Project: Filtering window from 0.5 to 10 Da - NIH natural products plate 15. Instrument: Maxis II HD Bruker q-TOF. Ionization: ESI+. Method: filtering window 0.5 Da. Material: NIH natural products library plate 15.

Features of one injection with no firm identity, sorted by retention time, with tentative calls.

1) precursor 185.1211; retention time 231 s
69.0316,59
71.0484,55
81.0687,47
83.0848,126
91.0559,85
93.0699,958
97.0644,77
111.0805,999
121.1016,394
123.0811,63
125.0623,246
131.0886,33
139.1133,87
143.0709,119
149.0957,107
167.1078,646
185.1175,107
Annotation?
C10H17O3+; most likely C10H16O3 as [M+H]+. No structure assigned. Confidence 0.83.
Assigned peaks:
- m/z 71.0484 C4H7O+ (loss of C6H10O2)
- m/z 81.0687 C6H9+ (loss of C4H8O3)
- m/z 83.0848 C6H11+ (loss of C4H6O3)
- m/z 93.0699 C7H9+ (loss of C3H8O3)
- m/z 97.0644 C6H9O+ (loss of C4H8O2)
- m/z 111.0805 C7H11O+ (loss of C3H6O2)
- m/z 121.1016 C9H13+ (loss of CH2O2 + H2O)
- m/z 123.0811 C8H11O+ (loss of C2H6O2)
- m/z 139.1133 C9H15O+ (loss of CH2O2)
- m/z 143.0709 C7H11O3+ (loss of C3H6)
- m/z 149.0957 C10H13O+ (loss of 2 H2O)
- m/z 167.1078 C10H15O2+ (loss of H2O)
- m/z 185.1175 C10H17O3+ (precursor)

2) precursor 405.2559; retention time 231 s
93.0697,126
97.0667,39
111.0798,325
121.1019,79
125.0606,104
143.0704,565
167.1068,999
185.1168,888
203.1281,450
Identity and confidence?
By mass alone: 121.1019 C9H13+, 93.0697 C7H9+. Ranked ion formulas (unconfirmed): C18H37N4O4S+, score 0.10.

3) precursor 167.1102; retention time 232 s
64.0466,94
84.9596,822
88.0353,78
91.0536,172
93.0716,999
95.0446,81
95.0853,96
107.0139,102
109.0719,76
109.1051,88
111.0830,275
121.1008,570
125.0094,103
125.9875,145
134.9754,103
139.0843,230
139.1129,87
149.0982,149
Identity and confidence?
Mass differences fit H2O to 149.0982.

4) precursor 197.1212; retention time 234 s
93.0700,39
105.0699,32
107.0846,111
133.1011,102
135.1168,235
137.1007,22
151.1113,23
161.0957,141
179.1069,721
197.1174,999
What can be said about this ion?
C11H17O3+; most likely C11H16O3 as [M+H]+. No structure assigned. Confidence 0.85.
Assigned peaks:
- m/z 93.0700 C7H9+ (loss of C4H8O3)
- m/z 105.0699 C8H9+ (loss of C3H8O3)
- m/z 107.0846 C8H11+ (loss of C3H6O3)
- m/z 133.1011 C10H13+ (loss of CH2O2 + H2O)
- m/z 135.1168 C10H15+ (loss of CH2O3)
- m/z 161.0957 C11H13O+ (loss of 2 H2O)
- m/z 179.1069 C11H15O2+ (loss of H2O)
- m/z 197.1174 C11H17O3+ (precursor)
Candidates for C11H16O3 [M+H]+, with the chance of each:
- Loliolide, CC1(C)CC(O)CC2(C)OC(=O)C=C12 0.29
- not listed 0.71

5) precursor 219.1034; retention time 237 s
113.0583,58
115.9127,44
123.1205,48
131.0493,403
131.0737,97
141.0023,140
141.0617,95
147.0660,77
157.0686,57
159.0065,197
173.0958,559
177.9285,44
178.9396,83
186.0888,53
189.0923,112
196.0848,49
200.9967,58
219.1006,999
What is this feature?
C13H15O3+; most likely C13H14O3 as [M+H]+. No structure assigned. Confidence 0.80.
Assigned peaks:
- m/z 131.0493 C9H7O+ (loss of C4H8O2)
- m/z 173.0958 C12H13O+ (loss of CH2O2)
- m/z 189.0923 C12H13O2+ (loss of CH2O)
- m/z 219.1006 C13H15O3+ (precursor)
Candidates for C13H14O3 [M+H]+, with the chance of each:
- 2-oxo-4-(4-propan-2-ylphenyl)but-3-enoic acid, CC(C)c1ccc(C=CC(=O)C(=O)O)cc1 0.29
- not listed 0.71

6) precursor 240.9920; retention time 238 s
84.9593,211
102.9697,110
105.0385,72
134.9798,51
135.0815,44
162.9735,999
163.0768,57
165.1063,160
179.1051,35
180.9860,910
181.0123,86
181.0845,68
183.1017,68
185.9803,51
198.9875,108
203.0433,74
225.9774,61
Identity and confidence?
Reads as inorganic or metal-containing ion. Confidence 0.80.

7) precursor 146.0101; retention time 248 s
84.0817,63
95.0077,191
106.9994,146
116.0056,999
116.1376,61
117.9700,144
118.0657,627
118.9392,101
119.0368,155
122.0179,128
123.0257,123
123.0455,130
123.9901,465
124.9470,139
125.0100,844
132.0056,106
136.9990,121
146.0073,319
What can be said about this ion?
No confident match or formula.

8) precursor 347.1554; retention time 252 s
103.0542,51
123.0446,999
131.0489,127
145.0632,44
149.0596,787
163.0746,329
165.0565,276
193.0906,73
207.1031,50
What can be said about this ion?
By mass alone: 103.0542 C8H7+. Ranked ion formulas (unconfirmed): C17H23N4O2S+, score 0.29.

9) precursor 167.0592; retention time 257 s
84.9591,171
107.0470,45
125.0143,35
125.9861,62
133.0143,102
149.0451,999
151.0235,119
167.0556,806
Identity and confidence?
Reads as siloxane background ion. Confidence 0.95.

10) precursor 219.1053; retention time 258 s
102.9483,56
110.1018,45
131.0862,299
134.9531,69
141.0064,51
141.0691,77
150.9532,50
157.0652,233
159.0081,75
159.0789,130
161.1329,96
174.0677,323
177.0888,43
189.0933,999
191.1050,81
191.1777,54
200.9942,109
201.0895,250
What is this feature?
Mass differences fit CH2O to 189.0933.

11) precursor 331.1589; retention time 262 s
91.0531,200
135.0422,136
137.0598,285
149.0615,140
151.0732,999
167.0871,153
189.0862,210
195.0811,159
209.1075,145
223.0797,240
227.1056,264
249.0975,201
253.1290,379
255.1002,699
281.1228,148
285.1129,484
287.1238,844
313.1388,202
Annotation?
Tentative composition C19H23O5+. A better scan would help confirm this. Much of the strong signal is not assigned to this ion.

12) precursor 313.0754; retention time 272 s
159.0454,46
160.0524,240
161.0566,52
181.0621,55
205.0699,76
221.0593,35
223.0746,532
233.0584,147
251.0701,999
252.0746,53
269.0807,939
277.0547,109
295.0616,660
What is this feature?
[M+H]+ of C17H12O6; a weak lead is O=C(O)c1cc(-c2ccc(O)c(O)c2)c2cc(O)c(O)cc2c1 or something close to it. Class: Naphthalenes. Confidence 0.52.
Assigned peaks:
- m/z 159.0454 C10H7O2+ (loss of C7H6O4)
- m/z 223.0746 C15H11O2+ (loss of C2H2O4)
- m/z 233.0584 C16H9O2+ (loss of CH4O4)
- m/z 251.0701 C16H11O3+ (loss of CH2O3)
- m/z 269.0807 C16H13O4+ (loss of CO2)
- m/z 295.0616 C17H11O5+ (loss of H2O)
Candidates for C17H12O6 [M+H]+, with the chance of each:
- O=C(O)c1cc(-c2ccc(O)c(O)c2)c2cc(O)c(O)cc2c1 0.38
- O=C(O)c1ccc2c(-c3ccc(O)c(O)c3)cc(O)c(O)c2c1 0.04
- not listed 0.58

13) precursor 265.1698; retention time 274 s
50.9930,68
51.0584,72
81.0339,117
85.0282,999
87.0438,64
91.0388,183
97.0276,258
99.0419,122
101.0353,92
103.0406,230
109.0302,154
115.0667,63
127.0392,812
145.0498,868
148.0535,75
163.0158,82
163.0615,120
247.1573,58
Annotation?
No annotation.

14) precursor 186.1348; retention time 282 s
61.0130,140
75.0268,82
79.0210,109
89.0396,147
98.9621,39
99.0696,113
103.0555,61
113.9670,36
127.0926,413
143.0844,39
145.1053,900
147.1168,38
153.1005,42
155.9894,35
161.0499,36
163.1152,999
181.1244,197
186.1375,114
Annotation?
No confident match or formula.

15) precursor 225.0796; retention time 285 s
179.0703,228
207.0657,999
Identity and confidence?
Ranked ion formulas (unconfirmed): C12H9N4O+, score 0.39.
